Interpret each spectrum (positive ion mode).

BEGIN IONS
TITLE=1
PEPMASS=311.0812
92.051 16
108.045 30 C6H6NO+
109.047 2
110.060 2
120.055 2
125.060 3
126.066 1
127.051 3
141.054 4
154.062 10 C6H8N3O2+ (*Nc1cc(OC)nc(OC)n1)
155.068 8
156.012 40 C6H6NO2S+ (*S(=O)(=O)c1ccc(N)cc1)
156.077 100 C6H10N3O2+ (*Nc1cc(OC)nc(OC)n1)
157.015 3
157.080 8
158.006 2
173.058 6
218.023 9 C6H8N3O4S+ (*S(=O)(=O)Nc1cc(OC)nc(OC)n1)
230.080 5
245.104 14 C12H13N4O2+
246.105 2
311.080 23 precursor
END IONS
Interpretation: Likely Sulfadimethoxine, COc1cc(NS(=O)(=O)c2ccc(N)cc2)nc(OC)n1 (C12H14N4O4S, [M+H]+). Likely class: Benzene and substituted derivatives. Confidence 0.79. Eluted at 260 s.
Structure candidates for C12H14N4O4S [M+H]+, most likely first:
- Sulfadimethoxine, COc1cc(NS(=O)(=O)c2ccc(N)cc2)nc(OC)n1 (79%)
- sulphamoprine, COc1cc(OC)nc(NS(=O)(=O)c2ccc(N)cc2)n1 (9%)
- Sulfadoxine, COc1ncnc(NS(=O)(=O)c2ccc(N)cc2)c1OC (5%)
- something else (7%)

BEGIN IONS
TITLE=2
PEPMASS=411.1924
117.034 5 C8H5O+
119.050 4 C8H7O+ (*C=Cc1ccc(O)cc1)
145.029 38 C9H5O2+
146.034 3
147.044 45 C9H7O2+ coumaroyl acylium
148.050 5
149.057 5 C4H9N2O4+
177.055 100 C10H9O3+ feruloyl acylium
178.056 11
218.119 4 C13H16NO2+ (*CCCCNC(=O)C=Cc1ccc(O)cc1)
235.144 10
236.150 2
248.133 2
265.154 4
266.160 1
END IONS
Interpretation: Likely COc1cc(C=CC(=O)NCCCCNC(=O)C=Cc2ccc(O)cc2)ccc1O (C23H26N2O5, [M+H]+). Likely class: Cinnamic acids and derivatives. Confidence 0.72. Eluted at 269 s.
Structure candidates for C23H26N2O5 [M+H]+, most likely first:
- COc1cc(C=CC(=O)NCCCCNC(=O)C=Cc2ccc(O)cc2)ccc1O (72%)
- Coumaroyl feruloylputrescine, COc1cc(C=CC(=O)N(CCCCN)C(=O)C=Cc2ccc(O)cc2)ccc1O (4%)
- something else (24%)

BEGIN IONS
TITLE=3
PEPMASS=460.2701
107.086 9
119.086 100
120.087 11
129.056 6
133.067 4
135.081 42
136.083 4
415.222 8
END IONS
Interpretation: By mass alone: 135.081 C9H11O+, 119.086 C9H11+, 107.086 C8H11+. Candidate ion formulas, none certain: C26H38NO6+, score 0.32. Eluted at 379 s.

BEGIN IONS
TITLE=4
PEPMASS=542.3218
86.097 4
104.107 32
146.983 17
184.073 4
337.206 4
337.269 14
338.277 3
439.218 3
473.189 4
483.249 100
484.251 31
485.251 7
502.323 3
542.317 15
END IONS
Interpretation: Composition C26H50NNaO7P+; not identified further. Eluted at 410 s.

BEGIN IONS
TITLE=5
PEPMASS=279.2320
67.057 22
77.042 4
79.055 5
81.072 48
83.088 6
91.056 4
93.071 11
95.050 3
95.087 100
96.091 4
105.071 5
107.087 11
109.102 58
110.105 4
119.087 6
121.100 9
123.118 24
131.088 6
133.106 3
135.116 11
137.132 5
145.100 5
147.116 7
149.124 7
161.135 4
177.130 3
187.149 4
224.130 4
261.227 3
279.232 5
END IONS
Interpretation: Ion formula probably C18H31O2+. This spectrum alone may not be enough to confirm it. Eluted at 416 s.

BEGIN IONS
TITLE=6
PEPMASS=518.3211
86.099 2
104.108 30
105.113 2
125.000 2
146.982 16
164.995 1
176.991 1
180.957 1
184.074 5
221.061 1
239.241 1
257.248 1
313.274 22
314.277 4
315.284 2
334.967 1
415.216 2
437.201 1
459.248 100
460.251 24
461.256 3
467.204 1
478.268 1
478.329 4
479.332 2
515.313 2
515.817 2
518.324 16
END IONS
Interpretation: Composition C24H50NNaO7P+; not identified further. Another ion of the same compound would help confirm this. Eluted at 422 s.

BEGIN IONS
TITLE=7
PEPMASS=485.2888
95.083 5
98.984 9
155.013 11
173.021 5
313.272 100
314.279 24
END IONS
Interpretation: Composition C22H46O9P+; not identified further. A better scan would help confirm this. Eluted at 428 s.

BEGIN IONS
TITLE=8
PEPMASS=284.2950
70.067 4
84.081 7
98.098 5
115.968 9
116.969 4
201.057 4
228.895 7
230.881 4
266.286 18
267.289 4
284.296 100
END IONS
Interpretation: Likely formula C18H37NO ([M+H]+, ion C18H38NO+). Eluted at 586 s.

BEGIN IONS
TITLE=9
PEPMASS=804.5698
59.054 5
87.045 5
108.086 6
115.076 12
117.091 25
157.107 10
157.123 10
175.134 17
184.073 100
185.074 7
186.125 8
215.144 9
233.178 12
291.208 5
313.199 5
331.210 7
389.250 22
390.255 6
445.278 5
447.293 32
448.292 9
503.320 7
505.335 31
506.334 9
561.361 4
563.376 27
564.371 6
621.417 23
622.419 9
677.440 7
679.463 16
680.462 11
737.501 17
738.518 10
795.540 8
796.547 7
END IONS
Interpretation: By mass alone: 157.123 C9H17O2+, 115.076 C6H11O2+. Eluted at 617 s.

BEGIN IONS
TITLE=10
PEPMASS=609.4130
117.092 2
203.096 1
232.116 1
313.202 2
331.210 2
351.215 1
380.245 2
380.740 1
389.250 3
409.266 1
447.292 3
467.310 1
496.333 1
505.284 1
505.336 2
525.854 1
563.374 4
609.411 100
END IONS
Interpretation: Precursor loses C2H6O to 563.374. By mass alone: 117.092 C6H13O2+. Eluted at 655 s.

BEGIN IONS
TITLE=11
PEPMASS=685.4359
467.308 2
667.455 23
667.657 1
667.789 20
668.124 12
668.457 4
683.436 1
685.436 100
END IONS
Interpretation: Composition C42H63NaO4P+; not identified further. Another ion of the same compound would help confirm this. Eluted at 707 s.

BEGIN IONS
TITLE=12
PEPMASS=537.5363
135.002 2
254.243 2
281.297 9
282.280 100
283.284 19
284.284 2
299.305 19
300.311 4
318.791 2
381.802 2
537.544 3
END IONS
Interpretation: Candidate ion formulas, none certain: C34H69N2O2+, score 0.20. Eluted at 720 s.

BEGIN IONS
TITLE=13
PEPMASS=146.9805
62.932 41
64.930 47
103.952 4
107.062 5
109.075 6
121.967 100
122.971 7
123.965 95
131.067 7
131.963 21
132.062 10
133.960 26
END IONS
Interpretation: Likely inorganic or metal-containing ion. Confidence 0.80. Eluted at 789 s.

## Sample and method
Source given for the study: food fermentation metagenome
Mass spectrometer: maXis
Preparation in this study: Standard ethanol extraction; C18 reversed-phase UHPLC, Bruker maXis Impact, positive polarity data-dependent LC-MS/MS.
Run details: method: maXis Impact, C18 RP-UHPLC, positive mode LC-MS/MS; extract: ethanol
Study: GFOP - Food - Plate4 fermented
MassIVE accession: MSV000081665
